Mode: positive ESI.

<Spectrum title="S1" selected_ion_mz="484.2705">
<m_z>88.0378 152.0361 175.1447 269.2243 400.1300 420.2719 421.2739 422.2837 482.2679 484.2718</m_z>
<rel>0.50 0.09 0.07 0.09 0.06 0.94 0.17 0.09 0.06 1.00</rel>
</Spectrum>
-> Formula candidates: C25H42NO6S+, score 0.52. If C25H42NO6S+: peaks explained: 422.2837 C24H40NO5+, 269.2243 C20H29+, 152.0361 C4H10NO3S+, 88.0378 C3H6NO2+. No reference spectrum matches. It comes off at 6.1 min.

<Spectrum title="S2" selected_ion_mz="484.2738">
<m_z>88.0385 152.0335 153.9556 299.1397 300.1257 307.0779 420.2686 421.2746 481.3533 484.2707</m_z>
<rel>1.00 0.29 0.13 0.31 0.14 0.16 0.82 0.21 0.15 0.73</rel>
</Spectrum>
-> Low-mass fragments fit 88.0385 C3H6NO2+. No confident formula. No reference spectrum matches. It comes off at 6.2 min.

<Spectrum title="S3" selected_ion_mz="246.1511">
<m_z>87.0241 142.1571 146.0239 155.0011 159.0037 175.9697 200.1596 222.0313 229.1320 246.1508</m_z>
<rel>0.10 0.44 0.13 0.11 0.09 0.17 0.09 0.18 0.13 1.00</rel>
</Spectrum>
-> Tentative composition C12H24NO2S+. This scan alone may not settle the call. It comes off at 6.1 min.

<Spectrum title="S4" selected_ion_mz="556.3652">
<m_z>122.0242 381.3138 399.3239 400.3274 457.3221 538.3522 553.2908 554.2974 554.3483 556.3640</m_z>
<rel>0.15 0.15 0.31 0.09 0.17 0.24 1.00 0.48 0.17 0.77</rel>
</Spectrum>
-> The ion is C30H54NO6S+. This scan alone may not settle the call. It comes off at 6.3 min.

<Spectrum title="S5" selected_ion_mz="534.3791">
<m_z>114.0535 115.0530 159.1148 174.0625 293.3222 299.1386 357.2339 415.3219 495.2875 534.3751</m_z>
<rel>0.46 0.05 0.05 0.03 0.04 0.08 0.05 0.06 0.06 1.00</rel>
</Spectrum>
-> Low-mass fragments fit 159.1148 C12H15+, 115.0530 C9H7+, 114.0535 C5H8NO2+. Formula candidates: C28H56NO6S+, score 0.09. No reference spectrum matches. It comes off at 6.2 min.

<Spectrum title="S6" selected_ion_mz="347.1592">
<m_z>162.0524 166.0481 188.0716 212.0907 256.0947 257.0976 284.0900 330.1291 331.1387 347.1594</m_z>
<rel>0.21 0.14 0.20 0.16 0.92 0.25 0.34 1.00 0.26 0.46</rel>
<assignment>"C9H8NO2+ (loss of C9H15NO3)" "C8H8NO3+ (loss of C10H15NO2)" "" "C10H14NO4+ (loss of C8H9NO)" "C15H14NO3+ (loss of C3H9NO2)" "" "C16H14NO4+ (loss of C2H9NO)" "C18H20NO5+ (loss of NH3)" "C18H21NO5+•" "precursor"</assignment>
</Spectrum>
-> Tentative composition C18H23N2O5+. It comes off at 6.2 min.

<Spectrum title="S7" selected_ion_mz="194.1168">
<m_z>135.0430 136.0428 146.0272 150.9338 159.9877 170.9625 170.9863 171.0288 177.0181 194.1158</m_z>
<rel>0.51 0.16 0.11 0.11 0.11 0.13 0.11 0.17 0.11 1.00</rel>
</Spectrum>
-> Tentative composition C11H16NO2+. It comes off at 6.2 min.

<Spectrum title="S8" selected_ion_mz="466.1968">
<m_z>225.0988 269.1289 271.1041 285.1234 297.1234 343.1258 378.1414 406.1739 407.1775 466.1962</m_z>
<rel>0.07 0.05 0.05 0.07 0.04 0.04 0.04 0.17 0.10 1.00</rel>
<assignment>"C14H13N2O+" "C21H17+ (loss of C4H11N3O6)" "C15H15N2O3+ (loss of C10H13NO3)" "" "" "C18H19N2O5+ (loss of C7H9NO)" "C21H20N3O4+ (loss of C4H8O2)" "C23H24N3O4+ (loss of C2H4O2)" "C23H25N3O4+•" "precursor"</assignment>
</Spectrum>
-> Tentative composition C25H28N3O6+. It comes off at 6.1 min.
Structure candidates for C25H27N3O6 [M+H]+, most likely first: Uroerythrin, C=CC1=C(C)C(=O)N=C1C=c1[nH]c(=Cc2[nH]c(O)c(C)c2CCC(=O)O)c(CCC(=O)O)c1C, p=0.39 | C=CC1=C(C)C(C=c2[nH]c(=Cc3[nH]c(O)c(C)c3CCC(=O)O)c(CCC(=O)O)c2C)=NC1=O, p=0.04 | other, p=0.57

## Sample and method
Sample origin: Mus musculus
MS platform: Bruker impact HD (Q-TOF)
Study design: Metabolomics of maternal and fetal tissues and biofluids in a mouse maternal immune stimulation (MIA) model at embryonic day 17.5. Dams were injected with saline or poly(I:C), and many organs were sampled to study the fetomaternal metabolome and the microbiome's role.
Preparation in this study: Tissue and biofluid extracts analysed by LC-MS/MS on a Bruker impact HD Q-TOF.
Run details: time: embryonic day 17.5
Project: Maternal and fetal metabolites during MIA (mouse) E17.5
